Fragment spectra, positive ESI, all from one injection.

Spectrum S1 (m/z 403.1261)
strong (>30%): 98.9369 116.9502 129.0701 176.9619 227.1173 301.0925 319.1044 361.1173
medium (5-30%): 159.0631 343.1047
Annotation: Mass differences fit C2H4O2 to 343.1047. Small ions: 129.0701 C10H9+. No confident formula. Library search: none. Retention time: 113 s.

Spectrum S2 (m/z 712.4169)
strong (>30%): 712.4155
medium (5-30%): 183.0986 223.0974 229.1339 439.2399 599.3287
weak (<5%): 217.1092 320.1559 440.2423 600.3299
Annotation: No confident formula. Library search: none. Retention time: 190 s.

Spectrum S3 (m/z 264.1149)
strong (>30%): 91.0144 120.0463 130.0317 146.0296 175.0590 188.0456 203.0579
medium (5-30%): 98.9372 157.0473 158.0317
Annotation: No confident formula. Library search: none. Retention time: 64 s.

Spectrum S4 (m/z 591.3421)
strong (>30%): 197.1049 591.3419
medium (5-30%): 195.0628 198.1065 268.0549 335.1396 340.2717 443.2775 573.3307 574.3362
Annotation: Mass differences fit H2O to 573.3307. No confident formula. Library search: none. Retention time: 260 s.

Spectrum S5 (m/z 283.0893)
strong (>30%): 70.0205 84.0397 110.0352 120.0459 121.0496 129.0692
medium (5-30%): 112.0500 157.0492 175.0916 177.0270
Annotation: Small ions: 129.0692 C10H9+, 112.0500 C4H6N3O+. No confident formula. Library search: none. Retention time: 148 s.

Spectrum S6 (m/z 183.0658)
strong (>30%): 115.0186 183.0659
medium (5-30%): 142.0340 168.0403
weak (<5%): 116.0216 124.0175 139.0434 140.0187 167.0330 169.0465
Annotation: Small ions: 168.0403 C6H6N3O3+. Ranked ion formulas (unconfirmed): C9H11O4+, score 0.45. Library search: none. Retention time: 162 s.

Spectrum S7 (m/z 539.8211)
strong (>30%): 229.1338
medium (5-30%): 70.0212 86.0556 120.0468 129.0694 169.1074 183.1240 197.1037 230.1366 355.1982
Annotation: Small ions: 129.0694 C10H9+. No confident formula. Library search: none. Retention time: 210 s.

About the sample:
Organism or sample type: Paenibacillus
Acquired on: impact HD
This injection: medium: BHI; material: bacterial culture extract; time: 96 h
Dataset: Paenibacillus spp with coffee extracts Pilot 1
Keywords: Paenibacillus, Coffee
Repository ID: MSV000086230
